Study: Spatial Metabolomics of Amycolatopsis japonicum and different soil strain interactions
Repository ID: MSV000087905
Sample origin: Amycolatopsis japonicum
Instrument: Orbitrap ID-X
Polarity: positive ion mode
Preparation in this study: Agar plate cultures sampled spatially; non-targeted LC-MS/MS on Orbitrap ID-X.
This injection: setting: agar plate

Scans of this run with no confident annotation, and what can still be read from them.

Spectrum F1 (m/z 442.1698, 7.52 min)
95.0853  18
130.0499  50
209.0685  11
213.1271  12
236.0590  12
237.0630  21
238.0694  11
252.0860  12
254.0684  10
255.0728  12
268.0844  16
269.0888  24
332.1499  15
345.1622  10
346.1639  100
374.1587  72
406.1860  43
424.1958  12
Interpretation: By mass alone: 130.0499 C5H8NO3+, 95.0853 C7H11+.

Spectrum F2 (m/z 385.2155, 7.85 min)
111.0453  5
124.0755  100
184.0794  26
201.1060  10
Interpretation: Tentative composition C19H33N2O4S+. Estimated probability 0.51.
Assigned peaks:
m/z 124.0755 C7H10NO+
m/z 184.0794 C9H14NOS+
m/z 201.1060 C9H17N2OS+

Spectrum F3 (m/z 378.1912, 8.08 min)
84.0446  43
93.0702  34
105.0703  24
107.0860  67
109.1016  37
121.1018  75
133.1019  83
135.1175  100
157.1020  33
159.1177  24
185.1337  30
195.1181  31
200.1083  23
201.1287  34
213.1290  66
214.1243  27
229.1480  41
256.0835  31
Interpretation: By mass alone: 109.1016 C8H13+, 107.0860 C8H11+, 105.0703 C8H9+, 93.0702 C7H9+, 84.0446 C4H6NO+. Often a marker: 84.0446 (glutamate or glutamine fragment); isomers are possible.

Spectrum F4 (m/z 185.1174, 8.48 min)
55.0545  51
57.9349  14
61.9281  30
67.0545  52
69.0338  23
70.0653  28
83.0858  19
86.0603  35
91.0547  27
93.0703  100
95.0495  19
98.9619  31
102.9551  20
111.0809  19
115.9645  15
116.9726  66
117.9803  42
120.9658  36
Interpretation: By mass alone: 111.0809 C7H11O+, 95.0495 C6H7O+, 93.0703 C7H9+, 83.0858 C6H11+, 69.0338 C4H5O+, 67.0545 C5H7+, 55.0545 C4H7+.

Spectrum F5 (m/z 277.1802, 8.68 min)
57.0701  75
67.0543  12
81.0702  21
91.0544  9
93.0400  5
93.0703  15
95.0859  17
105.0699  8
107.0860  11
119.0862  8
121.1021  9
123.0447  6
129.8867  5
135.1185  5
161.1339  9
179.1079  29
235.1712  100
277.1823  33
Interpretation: By mass alone: 107.0860 C8H11+, 105.0699 C8H9+, 95.0859 C7H11+, 93.0703 C7H9+, 91.0544 C7H7+, 81.0702 C6H9+, 67.0543 C5H7+, 57.0701 C4H9+.

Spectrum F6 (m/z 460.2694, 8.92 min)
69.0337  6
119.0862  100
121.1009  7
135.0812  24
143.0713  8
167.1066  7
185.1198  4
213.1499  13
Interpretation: Ion formula C26H38NO6+; adduct and structure open. A better scan would help confirm this. Estimated probability 0.93.
Assigned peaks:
m/z 69.0337 C4H5O+
m/z 119.0862 C9H11+
m/z 121.1009 C9H13+
m/z 135.0812 C9H11O+
m/z 167.1066 C10H15O2+
m/z 213.1499 C15H19N+•

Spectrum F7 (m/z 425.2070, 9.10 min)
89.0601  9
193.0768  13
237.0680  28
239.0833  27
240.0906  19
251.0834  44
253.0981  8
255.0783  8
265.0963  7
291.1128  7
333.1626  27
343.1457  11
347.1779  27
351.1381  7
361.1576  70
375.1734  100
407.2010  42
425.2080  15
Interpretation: By mass alone: 89.0601 C4H9O2+.

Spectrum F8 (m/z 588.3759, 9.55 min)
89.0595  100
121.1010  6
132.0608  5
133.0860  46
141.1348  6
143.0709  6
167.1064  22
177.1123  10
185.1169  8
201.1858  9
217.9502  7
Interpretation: C30H54NO10+; most likely C30H50O10 as [M+NH4]+. No structure assigned. Likely class: Carboxylic acids and derivatives. A better scan would help confirm this. Estimated probability 0.89.
Assigned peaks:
m/z 89.0595 C4H9O2+
m/z 121.1010 C9H13+
m/z 133.0860 C6H13O3+
m/z 143.0709 C7H11O3+
m/z 167.1064 C10H15O2+
m/z 177.1123 C8H17O4+
m/z 185.1169 C10H17O3+
Ranked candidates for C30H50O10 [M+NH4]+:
CC(O)CC1CCC(C(C)C(=O)OC(C)CC2CCC(C(C)C(=O)OC(C)CC3CCC(C(C)C(=O)O)O3)O2)O1 (in silico) (0.17)
other (0.83)

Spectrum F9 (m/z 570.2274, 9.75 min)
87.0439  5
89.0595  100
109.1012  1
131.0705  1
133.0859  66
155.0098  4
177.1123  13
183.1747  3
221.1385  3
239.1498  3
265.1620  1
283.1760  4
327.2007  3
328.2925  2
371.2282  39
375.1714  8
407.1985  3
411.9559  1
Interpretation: By mass alone: 133.0859 C6H13O3+, 89.0595 C4H9O2+. Often a marker: 133.0859 (polyethylene glycol unit), 89.0595 (polyethylene glycol unit); isomers are possible.

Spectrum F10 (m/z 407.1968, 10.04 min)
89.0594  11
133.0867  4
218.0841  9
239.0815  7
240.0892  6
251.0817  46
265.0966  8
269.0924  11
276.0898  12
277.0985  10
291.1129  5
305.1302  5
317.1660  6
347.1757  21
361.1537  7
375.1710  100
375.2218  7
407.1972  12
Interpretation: C24H27N2O4+; most likely C24H26N2O4 as [M+H]+. No structure assigned. Likely class: Diazanaphthalenes. Estimated probability 0.84.
Assigned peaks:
m/z 239.0815 C14H11N2O2+
m/z 251.0817 C15H11N2O2+
m/z 265.0966 C16H13N2O2+
m/z 269.0924 C15H13N2O3+
m/z 276.0898 C17H12N2O2+•
m/z 291.1129 C18H15N2O2+
m/z 347.1757 C22H23N2O2+ loss of C2H4O2
m/z 361.1537 C22H21N2O3+ loss of C2H6O
m/z 375.1710 C23H23N2O3+ loss of CH4O
m/z 407.1972 precursor

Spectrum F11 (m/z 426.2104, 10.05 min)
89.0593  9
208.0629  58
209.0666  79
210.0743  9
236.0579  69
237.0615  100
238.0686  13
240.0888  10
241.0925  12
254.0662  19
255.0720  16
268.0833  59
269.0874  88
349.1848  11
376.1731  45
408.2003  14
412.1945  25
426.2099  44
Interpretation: Losses from the precursor: H2O to 408.2003. By mass alone: 89.0593 C4H9O2+.

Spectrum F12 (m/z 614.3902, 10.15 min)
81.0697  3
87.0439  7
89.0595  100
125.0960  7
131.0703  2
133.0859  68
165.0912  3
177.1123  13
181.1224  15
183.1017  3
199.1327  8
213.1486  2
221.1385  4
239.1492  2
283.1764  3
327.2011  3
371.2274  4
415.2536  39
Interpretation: C32H56NO10+; most likely C32H52O10 as [M+NH4]+. No structure assigned. Estimated probability 0.86.
Assigned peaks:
m/z 87.0439 C4H7O2+
m/z 89.0595 C4H9O2+
m/z 125.0960 C8H13O+
m/z 133.0859 C6H13O3+
m/z 177.1123 C8H17O4+
m/z 181.1224 C11H17O2+
m/z 199.1327 C11H19O3+
m/z 415.2536 C18H39O10+

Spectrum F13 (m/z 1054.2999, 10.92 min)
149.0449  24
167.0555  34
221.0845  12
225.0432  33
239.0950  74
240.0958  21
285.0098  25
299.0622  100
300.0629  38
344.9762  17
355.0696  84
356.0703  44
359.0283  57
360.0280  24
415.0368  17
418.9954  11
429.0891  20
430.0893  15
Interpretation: Likely siloxane background ion. Estimated probability 0.95.

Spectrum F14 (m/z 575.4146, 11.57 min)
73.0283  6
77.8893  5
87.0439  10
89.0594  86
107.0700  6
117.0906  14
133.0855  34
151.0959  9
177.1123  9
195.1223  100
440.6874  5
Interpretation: C29H60NaO9+; most likely C29H60O9 as [M+Na]+. No structure assigned. Another ion of the same compound would help confirm this. Estimated probability 0.85.
Assigned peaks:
m/z 73.0283 C3H5O2+
m/z 87.0439 C4H7O2+
m/z 89.0594 C4H9O2+
m/z 107.0700 C4H11O3+
m/z 117.0906 C6H13O2+
m/z 133.0855 C6H13O3+
m/z 151.0959 C6H15O4+
m/z 177.1123 C8H17O4+
m/z 195.1223 C8H19O5+

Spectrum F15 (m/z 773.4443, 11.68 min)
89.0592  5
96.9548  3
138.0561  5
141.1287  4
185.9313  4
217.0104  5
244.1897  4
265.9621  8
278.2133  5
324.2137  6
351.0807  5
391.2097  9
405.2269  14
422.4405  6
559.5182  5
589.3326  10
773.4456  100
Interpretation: [M+Na]+ of C41H66O12, probably Monactin, CCC1CC2CCC(O2)C(C)C(=O)OC(C)CC2CCC(O2)C(C)C(=O)OC(C)CC2CCC(O2)C(C)C(=O)OC(C)CC2CCC(O2)C(C)C(=O)O1.

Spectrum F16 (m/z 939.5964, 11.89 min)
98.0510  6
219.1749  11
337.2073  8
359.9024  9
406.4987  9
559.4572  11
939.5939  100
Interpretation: Tentative composition C56H84NaO10+. Another ion of the same compound would help confirm this.

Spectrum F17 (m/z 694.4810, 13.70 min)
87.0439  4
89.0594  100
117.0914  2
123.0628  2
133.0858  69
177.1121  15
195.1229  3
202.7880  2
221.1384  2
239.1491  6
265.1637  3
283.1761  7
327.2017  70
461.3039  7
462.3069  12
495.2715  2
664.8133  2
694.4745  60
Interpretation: By mass alone: 133.0858 C6H13O3+, 89.0594 C4H9O2+. Often a marker: 133.0858 (polyethylene glycol unit), 89.0594 (polyethylene glycol unit); isomers are possible.

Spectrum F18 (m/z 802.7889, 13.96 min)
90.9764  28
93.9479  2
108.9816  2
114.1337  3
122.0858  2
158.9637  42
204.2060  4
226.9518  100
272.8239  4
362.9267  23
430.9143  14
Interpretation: Reads as salt cluster ion (C9H13O20Cl2Na11K+). Estimated probability 0.68.

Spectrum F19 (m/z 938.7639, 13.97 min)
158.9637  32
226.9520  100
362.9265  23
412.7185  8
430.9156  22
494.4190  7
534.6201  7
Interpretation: Reads as salt cluster ion (C10H17O27P2Na10K2+). Estimated probability 0.70.
